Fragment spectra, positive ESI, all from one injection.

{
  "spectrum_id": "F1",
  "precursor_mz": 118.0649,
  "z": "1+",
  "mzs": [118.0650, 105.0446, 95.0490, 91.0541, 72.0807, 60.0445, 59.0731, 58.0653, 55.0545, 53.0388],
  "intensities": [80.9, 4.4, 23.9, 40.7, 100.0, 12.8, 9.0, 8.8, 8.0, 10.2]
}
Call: Best ion formula, uncertain: C8H8N+. Retention time: 196 s.

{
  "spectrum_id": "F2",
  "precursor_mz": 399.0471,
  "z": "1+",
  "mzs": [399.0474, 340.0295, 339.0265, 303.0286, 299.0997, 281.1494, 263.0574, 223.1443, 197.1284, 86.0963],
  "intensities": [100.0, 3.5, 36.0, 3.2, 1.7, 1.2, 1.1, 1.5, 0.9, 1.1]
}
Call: Ion C15H18Cl2N2NaO5+, likely [M+Na]+ of C15H18Cl2N2O5; structure open. Another ion of the same compound would help confirm this. Estimated probability 0.76. Retention time: 196 s.
Assigned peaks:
m/z 399.0474 C15H18Cl2N2NaO5+ (precursor)
m/z 339.0265 C13H14Cl2N2NaO3+ (loss of C2H4O2)
m/z 303.0286 C12H13Cl2N2O3+ (loss of C3H5NaO2)
m/z 299.0997 C14H16N2NaO4+ (loss of CH2Cl2O)

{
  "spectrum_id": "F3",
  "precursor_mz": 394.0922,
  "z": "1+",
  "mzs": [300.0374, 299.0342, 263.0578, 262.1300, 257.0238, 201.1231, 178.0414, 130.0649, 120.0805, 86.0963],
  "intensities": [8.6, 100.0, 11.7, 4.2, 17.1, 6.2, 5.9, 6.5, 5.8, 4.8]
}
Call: Ion C15H22Cl2N3O5+, likely [M+NH4]+ of C15H18Cl2N2O5; structure open. Estimated probability 0.81. Retention time: 196 s.
Assigned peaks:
m/z 299.0342 C13H13Cl2N2O2+ (loss of C2H9NO3)
m/z 263.0578 C13H12ClN2O2+ (loss of C2H10ClNO3)
m/z 257.0238 C11H11Cl2N2O+ (loss of C4H11NO4)
m/z 201.1231 C9H17N2O3+ (loss of C6H5Cl2NO2)
m/z 178.0414 C10H9ClN+
m/z 130.0649 C9H8N+
m/z 120.0805 C8H10N+
m/z 86.0963 C5H12N+
Candidates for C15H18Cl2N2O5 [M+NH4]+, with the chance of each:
CC(=O)Nc1ccc(C(O)C(COC(C)=O)NC(=O)C(Cl)Cl)cc1 (in silico) (0.20)
something else (0.80)

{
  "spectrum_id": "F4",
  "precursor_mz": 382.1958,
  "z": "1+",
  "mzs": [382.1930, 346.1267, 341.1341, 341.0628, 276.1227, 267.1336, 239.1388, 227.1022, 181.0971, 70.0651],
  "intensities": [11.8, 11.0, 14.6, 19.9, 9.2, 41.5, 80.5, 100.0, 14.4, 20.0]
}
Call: Candidate ion formulas, none certain: C18H28N3O6+ (72% of fragment height). If right, neutral C18H27N3O6, [M+H]+. Under C18H28N3O6+: main product ions: 276.1227 C15H18NO4+, 267.1336 C13H19N2O4+, 239.1388 C12H19N2O3+, 227.1022 C10H15N2O4+, 181.0971 C9H13N2O2+, 70.0651 C4H8N+. Retention time: 197 s.

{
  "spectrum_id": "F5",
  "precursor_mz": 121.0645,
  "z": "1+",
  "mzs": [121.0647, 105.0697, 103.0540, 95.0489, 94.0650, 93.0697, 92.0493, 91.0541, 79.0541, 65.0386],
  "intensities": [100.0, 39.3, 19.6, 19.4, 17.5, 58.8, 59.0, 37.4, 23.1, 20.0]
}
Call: Ion formula C8H9O+; adduct and structure open. Estimated probability 1.00. Retention time: 197 s.
Assigned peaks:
m/z 121.0647 C8H9O+ (precursor)
m/z 103.0540 C8H7+ (loss of H2O)
m/z 95.0489 C6H7O+ (loss of C2H2)
m/z 93.0697 C7H9+ (loss of CO)
m/z 91.0541 C7H7+ (loss of CH2O)
m/z 79.0541 C6H7+ (loss of C2H2O)
m/z 65.0386 C5H5+ (loss of C3H4O)

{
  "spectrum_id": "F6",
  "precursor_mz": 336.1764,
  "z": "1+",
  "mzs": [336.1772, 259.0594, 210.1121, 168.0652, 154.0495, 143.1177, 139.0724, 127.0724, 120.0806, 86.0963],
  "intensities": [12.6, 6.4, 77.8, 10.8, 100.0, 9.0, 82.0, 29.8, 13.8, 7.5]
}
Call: By mass alone: 168.0652 C8H10NO3+, 154.0495 C7H8NO3+, 143.1177 C7H15N2O+, 120.0806 C8H10N+, 86.0963 C5H12N+. Retention time: 198 s.

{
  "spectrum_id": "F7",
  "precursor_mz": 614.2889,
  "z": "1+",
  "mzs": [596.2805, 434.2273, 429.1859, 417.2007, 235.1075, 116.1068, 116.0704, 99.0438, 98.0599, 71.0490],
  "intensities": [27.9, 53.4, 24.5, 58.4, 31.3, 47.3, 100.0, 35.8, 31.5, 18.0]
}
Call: Candidate ion formulas, none certain: C28H44N3O12+ (93% of fragment height). Mass differences fit C6H12O6 to 434.2273. By mass alone: 116.1068 C6H14NO+, 116.0704 C5H10NO2+, 99.0438 C5H7O2+, 98.0599 C5H8NO+, 71.0490 C4H7O+. Retention time: 199 s.

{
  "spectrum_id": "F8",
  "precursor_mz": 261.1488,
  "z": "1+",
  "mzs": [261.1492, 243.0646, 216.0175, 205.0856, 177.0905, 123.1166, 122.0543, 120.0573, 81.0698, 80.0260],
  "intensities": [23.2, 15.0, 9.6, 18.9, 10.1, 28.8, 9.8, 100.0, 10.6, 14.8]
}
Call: Best ion formula, uncertain: C16H21O3+. A better scan would help confirm this. Estimated probability 0.74. Retention time: 200 s.
Assigned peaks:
m/z 261.1492 C16H21O3+ (precursor)
m/z 205.0856 C12H13O3+ (loss of C4H8)
m/z 177.0905 C11H13O2+ (loss of C5H8O)
m/z 123.1166 C9H15+ (loss of C7H6O3)
m/z 120.0573 C8H8O+•
m/z 81.0698 C6H9+ (loss of C10H12O3)
m/z 80.0260 C5H4O+•

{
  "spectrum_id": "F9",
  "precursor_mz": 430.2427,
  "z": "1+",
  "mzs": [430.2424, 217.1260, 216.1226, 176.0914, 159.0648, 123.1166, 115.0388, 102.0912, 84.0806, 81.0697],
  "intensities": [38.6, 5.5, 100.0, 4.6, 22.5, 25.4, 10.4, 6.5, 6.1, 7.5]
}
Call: [M+H]+ of C21H35NO8, probably COC(=O)CCC(=O)OCCN1C(C)(C)CC(OC(=O)CCC(=O)OC)CC1(C)C. Estimated probability 0.78. Retention time: 201 s.
Assigned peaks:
m/z 430.2424 C21H36NO8+ (precursor)
m/z 216.1226 C10H18NO4+
m/z 176.0914 C7H14NO4+
m/z 159.0648 C7H11O4+ from *CCOC(=O)CCC(=O)OC
m/z 123.1166 C9H15+
m/z 115.0388 C5H7O3+ from *C(=O)CCC(=O)OC
m/z 102.0912 C5H12NO+
m/z 84.0806 C5H10N+ tetrahydropyridinium (piperidine type)
m/z 81.0697 C6H9+
Candidates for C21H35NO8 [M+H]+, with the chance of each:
COC(=O)CCC(=O)OCCN1C(C)(C)CC(OC(=O)CCC(=O)OC)CC1(C)C (0.78)
something else (0.22)

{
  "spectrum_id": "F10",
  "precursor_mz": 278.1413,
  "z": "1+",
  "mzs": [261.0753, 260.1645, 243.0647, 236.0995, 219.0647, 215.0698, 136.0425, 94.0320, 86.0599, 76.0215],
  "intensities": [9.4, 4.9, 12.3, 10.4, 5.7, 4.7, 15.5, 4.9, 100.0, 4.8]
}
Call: Candidate ion formulas, none certain: C12H24NO4S+ (39% of fragment height). By mass alone: 86.0599 C4H8NO+. Retention time: 202 s.

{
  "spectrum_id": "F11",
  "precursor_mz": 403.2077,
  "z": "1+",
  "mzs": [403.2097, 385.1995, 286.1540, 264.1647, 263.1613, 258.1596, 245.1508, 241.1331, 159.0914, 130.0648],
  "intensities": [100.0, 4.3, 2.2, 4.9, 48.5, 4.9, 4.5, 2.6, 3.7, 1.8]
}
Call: Ion C21H32NaO6+, likely [M+Na]+ of C21H32O6; structure open. Estimated probability 0.83. Retention time: 202 s.
Assigned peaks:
m/z 403.2097 C21H32NaO6+ (precursor)
m/z 263.1613 C14H24NaO3+ (loss of C7H8O3)
m/z 245.1508 C14H22NaO2+ (loss of C7H10O4)

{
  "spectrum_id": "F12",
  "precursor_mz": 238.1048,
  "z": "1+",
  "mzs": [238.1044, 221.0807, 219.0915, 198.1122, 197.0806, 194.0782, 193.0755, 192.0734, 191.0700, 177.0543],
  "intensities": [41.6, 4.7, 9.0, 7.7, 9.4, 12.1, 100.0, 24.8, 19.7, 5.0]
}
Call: Best ion formula, uncertain: C10H17NNaO4+. Another ion of the same compound would help confirm this. Retention time: 202 s.

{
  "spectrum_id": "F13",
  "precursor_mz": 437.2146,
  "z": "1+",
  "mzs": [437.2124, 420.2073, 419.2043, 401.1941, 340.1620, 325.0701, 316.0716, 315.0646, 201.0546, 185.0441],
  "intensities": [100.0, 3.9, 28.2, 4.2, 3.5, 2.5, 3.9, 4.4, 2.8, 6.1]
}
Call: Ion C21H34NaO8+, likely [M+Na]+ of C21H34O8; structure open. Estimated probability 0.89. Retention time: 203 s.
Assigned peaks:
m/z 437.2124 C21H34NaO8+ (precursor)
m/z 419.2043 C21H32NaO7+ (loss of H2O)
m/z 201.0546 C12H9O3+
m/z 185.0441 C8H9O5+

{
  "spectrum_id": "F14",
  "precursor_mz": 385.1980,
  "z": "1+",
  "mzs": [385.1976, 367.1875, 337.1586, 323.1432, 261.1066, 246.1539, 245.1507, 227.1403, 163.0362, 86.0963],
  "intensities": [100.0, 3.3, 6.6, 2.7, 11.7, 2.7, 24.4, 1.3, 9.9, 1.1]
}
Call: Best ion formula, uncertain: C21H30NaO5+. Estimated probability 0.62. Retention time: 203 s.
Assigned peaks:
m/z 385.1976 C21H30NaO5+ (precursor)
m/z 367.1875 C21H28NaO4+ (loss of H2O)
m/z 245.1507 C14H22NaO2+ (loss of C7H8O3)
m/z 227.1403 C14H20NaO+ (loss of C7H10O4)
m/z 163.0362 C7H8NaO3+

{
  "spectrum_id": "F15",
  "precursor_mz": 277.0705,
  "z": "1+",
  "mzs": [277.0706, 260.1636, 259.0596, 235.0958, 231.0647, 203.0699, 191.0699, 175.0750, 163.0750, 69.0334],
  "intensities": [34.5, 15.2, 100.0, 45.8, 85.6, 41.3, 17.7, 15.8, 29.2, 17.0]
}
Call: Ion C14H13O6+, likely [M+H]+ of C14H12O6; structure open. Estimated probability 0.84. Retention time: 204 s.
Assigned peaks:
m/z 277.0706 C14H13O6+ (precursor)
m/z 259.0596 C14H11O5+ (loss of H2O)
m/z 231.0647 C13H11O4+ (loss of CH2O2)
m/z 203.0699 C12H11O3+ (loss of C2H2O3)
m/z 191.0699 C11H11O3+ (loss of C3H2O3)
m/z 175.0750 C11H11O2+ (loss of C3H2O4)
m/z 163.0750 C10H11O2+ (loss of C4H2O4)
m/z 69.0334 C4H5O+

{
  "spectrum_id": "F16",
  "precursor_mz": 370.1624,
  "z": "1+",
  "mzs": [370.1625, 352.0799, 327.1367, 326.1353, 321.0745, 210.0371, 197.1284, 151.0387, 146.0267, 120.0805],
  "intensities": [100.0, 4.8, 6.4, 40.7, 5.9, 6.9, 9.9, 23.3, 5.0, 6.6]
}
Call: Best ion formula, uncertain: C19H25NNaO5+. Another ion of the same compound would help confirm this. Estimated probability 0.69. Retention time: 206 s.
Assigned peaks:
m/z 370.1625 C19H25NNaO5+ (precursor)
m/z 326.1353 C17H21NNaO4+ (loss of C2H4O)
m/z 210.0371 C7H9NNaO5+ (loss of C12H16)
m/z 151.0387 C8H7O3+
m/z 120.0805 C8H10N+

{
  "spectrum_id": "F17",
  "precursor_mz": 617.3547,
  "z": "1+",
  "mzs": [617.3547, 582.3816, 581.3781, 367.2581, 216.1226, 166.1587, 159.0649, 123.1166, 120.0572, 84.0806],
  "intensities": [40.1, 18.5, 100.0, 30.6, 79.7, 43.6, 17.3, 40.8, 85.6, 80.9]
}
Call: Mass differences fit HCl to 581.3781. By mass alone: 166.1587 C11H20N+, 159.0649 C7H11O4+, 123.1166 C9H15+, 84.0806 C5H10N+. Often a marker: 84.0806 (lysine or pipecolate immonium); isomers are possible. Retention time: 206 s.

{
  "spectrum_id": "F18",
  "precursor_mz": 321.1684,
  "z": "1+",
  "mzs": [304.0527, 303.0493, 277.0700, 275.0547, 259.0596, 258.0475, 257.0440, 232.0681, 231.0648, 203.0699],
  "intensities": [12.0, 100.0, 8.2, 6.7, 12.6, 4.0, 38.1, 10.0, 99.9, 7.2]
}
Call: Ion formula C18H25O5+; adduct and structure open. A better scan would help confirm this. Much of the strong signal is not assigned to this ion. Retention time: 207 s.

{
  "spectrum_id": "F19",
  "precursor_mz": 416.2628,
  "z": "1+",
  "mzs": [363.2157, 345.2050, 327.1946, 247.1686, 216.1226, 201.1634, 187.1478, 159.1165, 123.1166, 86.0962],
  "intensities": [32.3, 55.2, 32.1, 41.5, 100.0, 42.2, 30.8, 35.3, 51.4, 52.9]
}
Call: Best ion formula, uncertain: C21H38NO7+. Estimated probability 0.78. Retention time: 207 s.
Assigned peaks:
m/z 363.2157 C21H31O5+ (loss of 2 H2O + NH3)
m/z 345.2050 C21H29O4+ (loss of H9NO3)
m/z 327.1946 C21H27O3+ (loss of H11NO4)
m/z 216.1226 C10H18NO4+
m/z 201.1634 C15H21+
m/z 187.1478 C14H19+
m/z 159.1165 C12H15+
m/z 123.1166 C9H15+

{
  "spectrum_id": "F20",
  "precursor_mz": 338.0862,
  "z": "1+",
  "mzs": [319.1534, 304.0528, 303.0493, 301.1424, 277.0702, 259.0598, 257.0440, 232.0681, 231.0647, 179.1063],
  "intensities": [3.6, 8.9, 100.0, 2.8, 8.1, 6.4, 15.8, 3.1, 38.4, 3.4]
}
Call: [M+NH4]+ of C15H12O8; a weak lead is alternarian acid, COc1cc(O)c(C(=O)O)c(-c2c(C)cc(C(=O)O)oc2=O)c1 or something close to it. Estimated probability 0.62. Retention time: 209 s.
Assigned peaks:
m/z 303.0493 C15H11O7+ (loss of H2O + NH3)
m/z 277.0702 C14H13O6+ (loss of CH3NO2)
m/z 259.0598 C14H11O5+ (loss of CH5NO3)
m/z 257.0440 C14H9O5+ (loss of CH7NO3)
m/z 231.0647 C13H11O4+ (loss of C2H5NO4)
Candidates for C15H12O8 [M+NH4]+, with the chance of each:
alternarian acid, COc1cc(O)c(C(=O)O)c(-c2c(C)cc(C(=O)O)oc2=O)c1 (0.41)
COc1cc(O)cc(-c2c(C)cc(C(=O)O)oc2=O)c1C(=O)O (0.06)
COc1cc(O)c2c(=O)oc(C(=O)O)c(C(C)=CC(=O)O)c2c1 (0.05)
COc1cc(O)c(C(=O)O)c(-c2c(C)cc(=O)oc2C(=O)O)c1 (0.03)
something else (0.45)

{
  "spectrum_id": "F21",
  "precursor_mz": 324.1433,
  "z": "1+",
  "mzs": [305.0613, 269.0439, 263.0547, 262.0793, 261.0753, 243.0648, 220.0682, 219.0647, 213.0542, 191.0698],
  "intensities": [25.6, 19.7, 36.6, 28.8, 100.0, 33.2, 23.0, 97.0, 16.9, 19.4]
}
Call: Best ion formula, uncertain: C16H22NO6+. Estimated probability 0.68. Retention time: 209 s.
Assigned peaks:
m/z 261.0753 C14H13O5+ (loss of C2H9NO)
m/z 243.0648 C14H11O4+ (loss of C2H11NO2)
m/z 219.0647 C12H11O4+ (loss of C4H11NO2)
m/z 213.0542 C13H9O3+ (loss of C3H13NO3)
m/z 191.0698 C11H11O3+ (loss of C5H11NO3)

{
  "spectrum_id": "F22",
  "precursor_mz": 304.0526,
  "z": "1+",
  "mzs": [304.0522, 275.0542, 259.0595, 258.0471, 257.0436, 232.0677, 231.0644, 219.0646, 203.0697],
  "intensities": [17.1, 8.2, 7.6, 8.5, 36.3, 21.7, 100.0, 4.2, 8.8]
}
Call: Best ion formula, uncertain: C15H11O7+. What was isolated is the M+1 isotope of that ion. Estimated probability 0.70. Retention time: 209 s.

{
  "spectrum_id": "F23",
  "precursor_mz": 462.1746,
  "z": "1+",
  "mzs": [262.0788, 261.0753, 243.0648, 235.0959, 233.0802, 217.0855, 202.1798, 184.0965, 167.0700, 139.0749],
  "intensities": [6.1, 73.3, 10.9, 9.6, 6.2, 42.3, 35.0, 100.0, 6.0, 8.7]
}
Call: Ion C23H28NO9+, likely [M+H]+ of C23H27NO9; structure open. Estimated probability 0.81. Retention time: 209 s.
Assigned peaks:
m/z 261.0753 C14H13O5+
m/z 243.0648 C14H11O4+
m/z 235.0959 C13H15O4+
m/z 233.0802 C13H13O4+
m/z 217.0855 C13H13O3+
m/z 184.0965 C9H14NO3+
m/z 167.0700 C9H11O3+
m/z 139.0749 C8H11O2+

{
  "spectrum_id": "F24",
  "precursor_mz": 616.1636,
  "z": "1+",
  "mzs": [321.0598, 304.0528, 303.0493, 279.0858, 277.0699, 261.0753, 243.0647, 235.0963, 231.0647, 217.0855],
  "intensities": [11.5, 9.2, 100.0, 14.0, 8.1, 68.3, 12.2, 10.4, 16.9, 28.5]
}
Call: Best ion formula, uncertain: C29H30NO14+. A better scan would help confirm this. Estimated probability 0.80. Retention time: 209 s.
Assigned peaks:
m/z 321.0598 C15H13O8+
m/z 303.0493 C15H11O7+
m/z 279.0858 C14H15O6+
m/z 277.0699 C14H13O6+
m/z 261.0753 C14H13O5+
m/z 243.0647 C14H11O4+
m/z 235.0963 C13H15O4+
m/z 231.0647 C13H11O4+
m/z 217.0855 C13H13O3+

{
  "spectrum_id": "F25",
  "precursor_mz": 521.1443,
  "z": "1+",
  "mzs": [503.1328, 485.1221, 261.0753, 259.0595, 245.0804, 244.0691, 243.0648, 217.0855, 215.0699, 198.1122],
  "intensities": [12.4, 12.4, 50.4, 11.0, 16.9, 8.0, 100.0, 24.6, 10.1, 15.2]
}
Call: Best ion formula, uncertain: C28H25O10+. Estimated probability 0.81. Retention time: 210 s.
Assigned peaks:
m/z 503.1328 C28H23O9+ (loss of H2O)
m/z 485.1221 C28H21O8+ (loss of 2 H2O)
m/z 261.0753 C14H13O5+
m/z 259.0595 C14H11O5+
m/z 245.0804 C14H13O4+
m/z 243.0648 C14H11O4+
m/z 217.0855 C13H13O3+
m/z 215.0699 C13H11O3+

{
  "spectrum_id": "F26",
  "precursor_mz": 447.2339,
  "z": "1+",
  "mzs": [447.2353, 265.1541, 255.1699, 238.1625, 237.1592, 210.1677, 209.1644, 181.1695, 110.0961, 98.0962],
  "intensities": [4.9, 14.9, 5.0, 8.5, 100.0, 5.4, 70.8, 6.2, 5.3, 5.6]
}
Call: By mass alone: 110.0961 C7H12N+, 98.0962 C6H12N+. Retention time: 211 s.

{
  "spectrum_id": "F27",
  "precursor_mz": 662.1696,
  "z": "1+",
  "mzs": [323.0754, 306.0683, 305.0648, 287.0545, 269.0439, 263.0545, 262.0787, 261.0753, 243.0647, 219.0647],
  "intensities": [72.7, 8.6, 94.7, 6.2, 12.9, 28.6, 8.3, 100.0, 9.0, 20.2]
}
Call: Best ion formula, uncertain: C30H32NO16+. Another ion of the same compound would help confirm this. Estimated probability 0.53. Retention time: 211 s.
Assigned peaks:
m/z 323.0754 C15H15O8+
m/z 305.0648 C15H13O7+
m/z 287.0545 C15H11O6+
m/z 269.0439 C15H9O5+
m/z 263.0545 C13H11O6+
m/z 261.0753 C14H13O5+
m/z 243.0647 C14H11O4+
m/z 219.0647 C12H11O4+

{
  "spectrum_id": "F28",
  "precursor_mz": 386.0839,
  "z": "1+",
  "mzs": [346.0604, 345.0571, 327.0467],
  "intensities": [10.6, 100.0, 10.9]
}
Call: Best ion formula, uncertain: C17H17NNaO8+. Another ion of the same compound would help confirm this. Estimated probability 0.76. Retention time: 212 s.
Assigned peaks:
m/z 345.0571 C15H14NaO8+ (loss of C2H3N)
m/z 327.0467 C15H12NaO7+ (loss of C2H5NO)

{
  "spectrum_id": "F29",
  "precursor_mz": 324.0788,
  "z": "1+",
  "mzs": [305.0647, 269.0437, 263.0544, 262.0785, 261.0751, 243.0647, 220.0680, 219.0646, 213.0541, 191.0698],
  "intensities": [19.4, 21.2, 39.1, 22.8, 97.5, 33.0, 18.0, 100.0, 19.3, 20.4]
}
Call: Reads as calcium adduct ion (CaC10H22NO6S+). Estimated probability 0.68. Retention time: 212 s.

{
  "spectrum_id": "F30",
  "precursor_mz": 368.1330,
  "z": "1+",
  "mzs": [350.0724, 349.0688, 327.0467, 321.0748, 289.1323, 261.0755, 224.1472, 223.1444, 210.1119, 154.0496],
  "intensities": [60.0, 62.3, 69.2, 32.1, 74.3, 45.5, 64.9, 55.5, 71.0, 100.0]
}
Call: Best ion formula, uncertain: C17H22NO8+. Retention time: 212 s.

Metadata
Species: Alternaria
Acquired on: Q Exactive
Extract: ethyl acetate
Material: fungal culture extract
Time: 3 weeks
Method: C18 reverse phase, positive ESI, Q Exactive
Title: Chemical and Genetic Fungal Diversity
